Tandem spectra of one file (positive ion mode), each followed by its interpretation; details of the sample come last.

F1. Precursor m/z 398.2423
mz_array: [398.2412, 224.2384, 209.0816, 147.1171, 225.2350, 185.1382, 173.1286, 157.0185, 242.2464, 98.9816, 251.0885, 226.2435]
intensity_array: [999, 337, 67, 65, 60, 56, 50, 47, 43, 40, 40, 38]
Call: Tentatively CC(C)(C)C(=O)Nc1cc(NC(=O)C(C)(C)C)cc(NC(=O)C(C)(C)C)c1 (C21H33N3O3, [M+Na]+). Class: Benzene and substituted derivatives. This ion alone may not settle the call. Confidence 0.64. RT = 5.5 min.
Assigned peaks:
- m/z 398.2412 C21H33N3NaO3+ (precursor)
- m/z 224.2384 C15H30N+ loss of C6H3N2NaO3
- m/z 209.0816 C12H12NNaO+•
- m/z 173.1286 C8H17N2O2+
- m/z 147.1171 C11H15+

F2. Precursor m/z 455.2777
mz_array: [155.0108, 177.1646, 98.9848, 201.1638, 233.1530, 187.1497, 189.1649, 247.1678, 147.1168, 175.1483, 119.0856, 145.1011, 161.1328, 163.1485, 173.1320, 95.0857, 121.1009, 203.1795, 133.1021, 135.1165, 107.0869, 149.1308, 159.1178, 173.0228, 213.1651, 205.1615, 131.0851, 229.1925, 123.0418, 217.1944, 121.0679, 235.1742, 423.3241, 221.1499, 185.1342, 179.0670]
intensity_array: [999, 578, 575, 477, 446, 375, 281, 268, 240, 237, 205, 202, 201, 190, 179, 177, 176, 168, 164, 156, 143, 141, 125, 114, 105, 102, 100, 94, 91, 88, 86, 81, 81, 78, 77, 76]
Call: Tentative composition C26H40NaO5+. A better scan would help confirm this. Confidence 0.76. RT = 6.4 min.
Assigned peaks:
- m/z 247.1678 C14H24NaO2+
- m/z 233.1530 C13H22NaO2+
- m/z 213.1651 C16H21+
- m/z 203.1795 C15H23+
- m/z 201.1638 C15H21+
- m/z 189.1649 C14H21+
- m/z 187.1497 C14H19+
- m/z 177.1646 C13H21+
- m/z 175.1483 C13H19+
- m/z 163.1485 C12H19+
- m/z 161.1328 C12H17+
- m/z 159.1178 C12H15+
- m/z 147.1168 C11H15+
- m/z 145.1011 C11H13+
- m/z 135.1165 C10H15+
- m/z 133.1021 C10H13+
- m/z 131.0851 C10H11+
- m/z 121.1009 C9H13+
- m/z 119.0856 C9H11+
- m/z 95.0857 C7H11+

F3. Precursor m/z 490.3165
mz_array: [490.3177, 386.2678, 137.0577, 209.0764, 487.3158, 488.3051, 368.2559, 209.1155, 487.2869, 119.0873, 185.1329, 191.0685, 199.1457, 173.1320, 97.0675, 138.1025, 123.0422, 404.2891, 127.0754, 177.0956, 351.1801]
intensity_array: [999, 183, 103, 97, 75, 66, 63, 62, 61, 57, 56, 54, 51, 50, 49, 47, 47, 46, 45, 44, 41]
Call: Tentative composition C28H44NO6+. A better scan would help confirm this. RT = 4.6 min

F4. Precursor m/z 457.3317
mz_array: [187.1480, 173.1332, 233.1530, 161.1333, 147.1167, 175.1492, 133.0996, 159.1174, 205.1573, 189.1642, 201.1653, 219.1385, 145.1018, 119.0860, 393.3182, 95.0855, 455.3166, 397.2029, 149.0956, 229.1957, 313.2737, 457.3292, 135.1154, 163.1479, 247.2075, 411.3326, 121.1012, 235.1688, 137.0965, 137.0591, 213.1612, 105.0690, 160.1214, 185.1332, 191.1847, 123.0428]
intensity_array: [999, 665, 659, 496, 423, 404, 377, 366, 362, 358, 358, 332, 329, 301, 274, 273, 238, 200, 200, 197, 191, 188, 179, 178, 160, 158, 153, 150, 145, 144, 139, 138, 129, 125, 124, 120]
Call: Likely formula C29H44O4 ([M+H]+, ion C29H45O4+). Confidence 0.82. RT = 6.2 min.
Assigned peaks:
- m/z 457.3292 C29H45O4+ (precursor)
- m/z 393.3182 C28H41O+ loss of CH2O2 + H2O
- m/z 313.2737 C19H37O3+ loss of C10H8O
- m/z 247.2075 C17H27O+
- m/z 235.1688 C15H23O2+
- m/z 229.1957 C17H25+
- m/z 219.1385 C14H19O2+
- m/z 201.1653 C15H21+
- m/z 189.1642 C14H21+
- m/z 187.1480 C14H19+
- m/z 185.1332 C14H17+
- m/z 175.1492 C13H19+
- m/z 173.1332 C13H17+
- m/z 163.1479 C12H19+
- m/z 161.1333 C12H17+
- m/z 159.1174 C12H15+
- m/z 149.0956 C10H13O+
- m/z 147.1167 C11H15+
- m/z 145.1018 C11H13+
- m/z 137.0965 C9H13O+
- m/z 121.1012 C9H13+
- m/z 119.0860 C9H11+
- m/z 95.0855 C7H11+
Candidates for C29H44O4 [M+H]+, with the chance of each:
- 30-Norhederagenin, C=C1CCC2(C(=O)O)CCC3(C)C(=CCC4C5(C)CCC(O)C(C)(CO)C5CCC43C)C2C1 (0.18)
- CC1CCCC2(C(=O)O)CCC3(C)C(=CCC4C5(C)CC(O)C(=O)C(C)(C)C5CCC43C)C12 (0.04)
- not listed (0.78)

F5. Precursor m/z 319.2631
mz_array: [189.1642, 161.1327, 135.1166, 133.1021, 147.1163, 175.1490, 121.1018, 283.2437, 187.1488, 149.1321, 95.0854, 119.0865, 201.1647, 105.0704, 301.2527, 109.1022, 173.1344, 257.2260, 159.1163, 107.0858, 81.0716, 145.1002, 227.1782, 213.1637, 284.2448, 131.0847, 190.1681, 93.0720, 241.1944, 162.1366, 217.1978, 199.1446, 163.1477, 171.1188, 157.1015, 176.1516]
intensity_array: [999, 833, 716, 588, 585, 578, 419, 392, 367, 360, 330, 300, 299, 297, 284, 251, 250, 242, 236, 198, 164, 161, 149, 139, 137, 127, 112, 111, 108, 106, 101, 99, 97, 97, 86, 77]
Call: [M+H]+ of C21H34O2; a weak lead is 3alpha-hydroxy-5alpha-pregnan-20-one, CC(=O)C1CCC2C3CCC4CC(O)CCC4(C)C3CCC12C or something close to it. Class: Steroids and steroid derivatives. Confidence 0.51. RT = 6.2 min.
Assigned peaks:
- m/z 301.2527 C21H33O+ loss of H2O
- m/z 283.2437 C21H31+ loss of 2 H2O
- m/z 257.2260 C19H29+ loss of C2H6O2
- m/z 201.1647 C15H21+ loss of C6H14O2
- m/z 189.1642 C14H21+ loss of C7H14O2
- m/z 187.1488 C14H19+ loss of C7H16O2
- m/z 175.1490 C13H19+ loss of C8H16O2
- m/z 163.1477 C12H19+ loss of C9H16O2
- m/z 161.1327 C12H17+ loss of C9H18O2
- m/z 157.1015 C12H13+ loss of C9H22O2
- m/z 149.1321 C11H17+ loss of C10H18O2
- m/z 135.1166 C10H15+ loss of C11H20O2
- m/z 133.1021 C10H13+ loss of C11H22O2
- m/z 121.1018 C9H13+ loss of C12H22O2
- m/z 119.0865 C9H11+
- m/z 109.1022 C8H13+
- m/z 107.0858 C8H11+
- m/z 105.0704 C8H9+
- m/z 95.0854 C7H11+
Candidates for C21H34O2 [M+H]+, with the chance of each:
- 3alpha-hydroxy-5alpha-pregnan-20-one, CC(=O)C1CCC2C3CCC4CC(O)CCC4(C)C3CCC12C (0.32)
- CC(=O)C1CCC2C3CCC4CC(C)(O)CCC4C3CCC12C (0.06)
- CC(=O)C1CCC2C3CCC4(C)CC(O)CCC4C3CCC12C (0.04)
- CC=C1CCC2C3CCC4CC(O)CCC4(C)C3C(O)CC12C (0.03)
- not listed (0.55)

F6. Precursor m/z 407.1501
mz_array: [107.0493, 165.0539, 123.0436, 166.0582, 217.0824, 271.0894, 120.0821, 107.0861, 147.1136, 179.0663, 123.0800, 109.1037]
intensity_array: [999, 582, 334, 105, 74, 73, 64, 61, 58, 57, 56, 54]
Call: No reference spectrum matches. Formula candidates: C17H23N6O4S+ (90% of fragment height). Fragments with one fitting formula: 147.1136 C6H15N2O2+, 107.0861 C8H11+. RT = 5.0 min

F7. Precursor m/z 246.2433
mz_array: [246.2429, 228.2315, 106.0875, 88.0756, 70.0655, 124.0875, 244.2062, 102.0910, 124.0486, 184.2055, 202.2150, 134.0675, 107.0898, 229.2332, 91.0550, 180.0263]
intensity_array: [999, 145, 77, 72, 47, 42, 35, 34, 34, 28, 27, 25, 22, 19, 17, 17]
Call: The ion is C14H32NO2+. A better scan would help confirm this. RT = 4.5 min

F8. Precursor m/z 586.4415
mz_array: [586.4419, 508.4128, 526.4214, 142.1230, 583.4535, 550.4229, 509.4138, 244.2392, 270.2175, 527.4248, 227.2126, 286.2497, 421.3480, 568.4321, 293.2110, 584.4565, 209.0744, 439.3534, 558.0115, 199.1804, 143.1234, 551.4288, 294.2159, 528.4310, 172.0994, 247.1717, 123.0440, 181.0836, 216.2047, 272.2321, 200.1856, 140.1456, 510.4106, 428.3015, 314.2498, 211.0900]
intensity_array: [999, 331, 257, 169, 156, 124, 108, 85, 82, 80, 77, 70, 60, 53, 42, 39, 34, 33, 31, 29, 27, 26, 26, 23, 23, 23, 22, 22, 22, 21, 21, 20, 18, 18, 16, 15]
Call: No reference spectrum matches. No confident formula. Mass differences fit H2O to 568.4321, 2 H2O to 550.4229, C2H4O2 to 526.4214. RT = 4.6 min

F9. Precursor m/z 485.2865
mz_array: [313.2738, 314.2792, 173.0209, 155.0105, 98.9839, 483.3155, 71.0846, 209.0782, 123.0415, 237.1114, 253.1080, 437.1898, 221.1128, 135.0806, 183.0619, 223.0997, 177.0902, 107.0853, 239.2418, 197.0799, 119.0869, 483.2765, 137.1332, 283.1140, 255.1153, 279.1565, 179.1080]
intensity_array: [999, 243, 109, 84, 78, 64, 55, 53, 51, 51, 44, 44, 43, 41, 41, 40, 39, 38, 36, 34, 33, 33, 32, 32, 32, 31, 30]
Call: Tentatively the lipid LPG 16:0 (C22H45O9P, [M+H]+). A better scan would help confirm this. Confidence 0.55. RT = 6.6 min.
Assigned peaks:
- m/z 313.2738 C19H37O3+ loss of C3H9O6P
- m/z 253.1080 C13H17O5+
- m/z 173.0209 C3H10O6P+
- m/z 155.0105 C3H8O5P+
- m/z 135.0806 C9H11O+
- m/z 98.9839 H4O4P+

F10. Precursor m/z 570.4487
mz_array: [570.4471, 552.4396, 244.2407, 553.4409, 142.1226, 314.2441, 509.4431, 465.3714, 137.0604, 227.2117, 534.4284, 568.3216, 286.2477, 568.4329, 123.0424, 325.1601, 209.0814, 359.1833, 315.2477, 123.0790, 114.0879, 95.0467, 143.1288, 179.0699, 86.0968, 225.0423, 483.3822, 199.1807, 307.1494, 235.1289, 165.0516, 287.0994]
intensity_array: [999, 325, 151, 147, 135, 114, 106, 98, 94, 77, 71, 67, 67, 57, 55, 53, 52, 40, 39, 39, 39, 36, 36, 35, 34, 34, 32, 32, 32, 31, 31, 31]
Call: Tentative composition C31H60N3O6+. Confidence 0.51. RT = 4.6 min.
Assigned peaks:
- m/z 570.4471 C31H60N3O6+ (precursor)
- m/z 552.4396 C31H58N3O5+ loss of H2O
- m/z 534.4284 C31H56N3O4+ loss of 2 H2O
- m/z 483.3822 C27H51N2O5+ loss of C4H9NO
- m/z 465.3714 C27H49N2O4+ loss of C4H11NO2
- m/z 314.2441 C16H32N3O3+
- m/z 235.1289 C9H19N2O5+
- m/z 227.2117 C13H27N2O+
- m/z 209.0814 C11H13O4+
- m/z 199.1807 C11H23N2O+
- m/z 165.0516 C4H9N2O5+
- m/z 142.1226 C8H16NO+
- m/z 123.0790 C6H9N3+•
- m/z 86.0968 C5H12N+

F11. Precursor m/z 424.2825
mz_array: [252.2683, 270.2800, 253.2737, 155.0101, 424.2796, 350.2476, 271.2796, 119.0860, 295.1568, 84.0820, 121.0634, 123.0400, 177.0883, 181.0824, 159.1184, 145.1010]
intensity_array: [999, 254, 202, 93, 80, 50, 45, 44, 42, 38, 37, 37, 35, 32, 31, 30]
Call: Likely formula C20H42NO6P ([M+H]+, ion C20H43NO6P+). Class: Glycerophospholipids. Confidence 0.86. RT = 6.0 min.
Assigned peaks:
- m/z 424.2796 C20H43NO6P+ (precursor)
- m/z 350.2476 C17H37NO4P+ loss of C3H6O2
- m/z 270.2800 C17H36NO+ loss of C3H7O5P
- m/z 252.2683 C17H34N+ loss of C3H9O6P
- m/z 155.0101 C3H8O5P+
- m/z 119.0860 C9H11+

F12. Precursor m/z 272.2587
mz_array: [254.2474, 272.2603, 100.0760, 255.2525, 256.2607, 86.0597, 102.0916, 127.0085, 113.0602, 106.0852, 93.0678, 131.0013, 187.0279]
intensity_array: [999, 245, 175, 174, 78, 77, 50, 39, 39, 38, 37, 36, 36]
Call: Likely formula C16H33NO2 ([M+H]+, ion C16H34NO2+). Confidence 0.79. RT = 5.2 min.
Assigned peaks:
- m/z 272.2603 C16H34NO2+ (precursor)
- m/z 254.2474 C16H32NO+ loss of H2O
- m/z 102.0916 C5H12NO+ loss of C11H22O
- m/z 100.0760 C5H10NO+ loss of C11H24O
- m/z 86.0597 C4H8NO+ loss of C12H26O
Candidates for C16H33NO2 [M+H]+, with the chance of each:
- CCCCCCCCCCCCN1CCOC(O)C1 (in silico) (0.11)
- not listed (0.89)

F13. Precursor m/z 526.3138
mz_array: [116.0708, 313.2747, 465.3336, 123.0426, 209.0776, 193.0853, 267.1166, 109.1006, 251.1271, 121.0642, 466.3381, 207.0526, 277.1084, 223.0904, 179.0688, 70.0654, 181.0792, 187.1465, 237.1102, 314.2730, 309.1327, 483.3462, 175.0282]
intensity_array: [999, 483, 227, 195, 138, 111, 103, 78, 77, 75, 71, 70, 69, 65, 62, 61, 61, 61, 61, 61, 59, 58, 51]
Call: Tentatively the lipid LPS 18:0 (C24H48NO9P, [M+H]+). Confidence 0.61. RT = 6.3 min.
Assigned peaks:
- m/z 313.2747 C19H37O3+
- m/z 277.1084 C15H17O5+
- m/z 121.0642 C8H9O+
- m/z 116.0708 C5H10NO2+
- m/z 109.1006 C8H13+
- m/z 70.0654 C4H8N+

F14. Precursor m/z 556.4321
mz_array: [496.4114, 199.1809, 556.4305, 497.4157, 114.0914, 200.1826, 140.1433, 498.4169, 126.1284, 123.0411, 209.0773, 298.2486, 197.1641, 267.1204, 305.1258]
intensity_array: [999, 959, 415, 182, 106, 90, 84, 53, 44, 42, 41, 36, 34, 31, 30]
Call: Tentative composition C30H58N3O6+. A better scan would help confirm this. Confidence 0.72. RT = 4.7 min.
Assigned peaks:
- m/z 556.4305 C30H58N3O6+ (precursor)
- m/z 496.4114 C28H54N3O4+ loss of C2H4O2
- m/z 209.0773 C6H13N2O6+
- m/z 199.1809 C11H23N2O+
- m/z 140.1433 C9H18N+
- m/z 126.1284 C8H16N+
- m/z 114.0914 C6H12NO+

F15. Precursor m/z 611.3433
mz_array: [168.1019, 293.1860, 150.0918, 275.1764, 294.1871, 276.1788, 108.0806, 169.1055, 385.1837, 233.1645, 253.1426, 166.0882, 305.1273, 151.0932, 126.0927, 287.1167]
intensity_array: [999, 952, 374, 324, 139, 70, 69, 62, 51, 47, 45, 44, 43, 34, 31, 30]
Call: Likely formula C33H46N4O7 ([M+H]+, ion C33H47N4O7+). Class: Tetrapyrroles and derivatives. Confidence 0.82. RT = 4.7 min.
Assigned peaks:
- m/z 293.1860 C16H25N2O3+
- m/z 275.1764 C16H23N2O2+
- m/z 233.1645 C14H21N2O+
- m/z 168.1019 C9H14NO2+
- m/z 150.0918 C9H12NO+
- m/z 108.0806 C7H10N+

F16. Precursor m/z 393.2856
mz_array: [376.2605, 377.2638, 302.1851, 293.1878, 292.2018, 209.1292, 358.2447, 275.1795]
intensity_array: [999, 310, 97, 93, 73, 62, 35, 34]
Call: Tentatively CC(C)(C)C(=O)Nc1cc(NC(=O)C(C)(C)C)cc(NC(=O)C(C)(C)C)c1 (C21H33N3O3, [M+NH4]+). Class: Benzene and substituted derivatives. Confidence 0.67. RT = 5.4 min.
Assigned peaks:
- m/z 376.2605 C21H34N3O3+ loss of NH3
- m/z 293.1878 C16H25N2O3+ loss of C5H12N2
- m/z 292.2018 C16H26N3O2+ loss of C5H11NO
- m/z 209.1292 C11H17N2O2+ loss of C10H20N2O
Candidates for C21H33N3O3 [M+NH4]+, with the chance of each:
- CC(C)(C)C(=O)Nc1cc(NC(=O)C(C)(C)C)cc(NC(=O)C(C)(C)C)c1 (0.67)
- N-[3,5-bis(2-methylbutanoylamino)phenyl]-2-methylbutanamide, CCC(C)C(=O)Nc1cc(NC(=O)C(C)CC)cc(NC(=O)C(C)CC)c1 (0.05)
- not listed (0.28)

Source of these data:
Organism: Ceratotherium simum simum
Acquired on: maXis
Study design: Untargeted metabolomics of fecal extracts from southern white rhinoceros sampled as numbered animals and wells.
Extract: methanol
Material: feces
Method: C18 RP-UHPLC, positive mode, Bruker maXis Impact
Project: SD Zoo - TheWilds - Maxis
Tags: Rhino, fecal
